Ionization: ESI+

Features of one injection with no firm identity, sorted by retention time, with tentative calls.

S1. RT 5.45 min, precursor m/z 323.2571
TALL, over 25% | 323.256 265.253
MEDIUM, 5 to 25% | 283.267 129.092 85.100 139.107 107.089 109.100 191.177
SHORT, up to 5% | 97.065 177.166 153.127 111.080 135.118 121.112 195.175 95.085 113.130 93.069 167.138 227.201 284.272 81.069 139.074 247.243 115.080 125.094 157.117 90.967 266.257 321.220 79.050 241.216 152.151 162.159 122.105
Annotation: Tentative composition C20H35O3+.
Structure candidates for C20H34O3 [M+H]+, most likely first: oxiren-2-yl (Z)-octadec-9-enoate, CCCCCCCCC=CCCCCCCCC(=O)OC1=CO1, p=0.16 | CC(=CCOC(=O)C(C)(C)C)CCC=C(C)CCC1OC1(C)C, p=0.04 | C=CC(C)(O)CC(O)C=C(C)CC(O)C=C(C)CCC=C(C)C, p=0.03 | none of these, p=0.77
Annotated peaks: m/z 85.100 C6H13+ | m/z 93.069 C7H9+ | m/z 95.085 C7H11+ | m/z 97.065 C6H9O+ | m/z 109.100 C8H13+ | m/z 111.080 C7H11O+ | m/z 129.092 C7H13O2+ | m/z 153.127 C10H17O+ | m/z 195.175 C13H23O+ | m/z 227.201 C14H27O2+ (C6H8O lost) | m/z 241.216 C15H29O2+ (C5H6O lost) | m/z 247.243 C18H31+ (C2H4O3 lost) | m/z 265.253 C18H33O+ (C2H2O2 lost) | m/z 323.256 precursor

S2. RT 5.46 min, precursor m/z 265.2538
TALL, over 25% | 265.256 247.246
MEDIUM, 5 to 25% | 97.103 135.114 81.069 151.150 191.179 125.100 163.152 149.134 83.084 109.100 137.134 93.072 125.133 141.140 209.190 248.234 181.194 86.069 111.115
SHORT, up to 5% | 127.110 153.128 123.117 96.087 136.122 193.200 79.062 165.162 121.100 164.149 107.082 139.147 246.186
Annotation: Low-mass fragments fit 153.128 C10H17O+, 125.133 C9H17+, 123.117 C9H15+, 81.069 C6H9+.

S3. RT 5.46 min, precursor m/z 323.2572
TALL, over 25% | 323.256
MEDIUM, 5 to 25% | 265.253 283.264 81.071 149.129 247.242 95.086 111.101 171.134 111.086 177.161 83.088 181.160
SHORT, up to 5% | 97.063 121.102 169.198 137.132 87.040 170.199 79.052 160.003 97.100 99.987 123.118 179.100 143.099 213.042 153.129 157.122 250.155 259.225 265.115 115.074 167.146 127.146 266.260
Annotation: Tentative composition C20H35O3+.
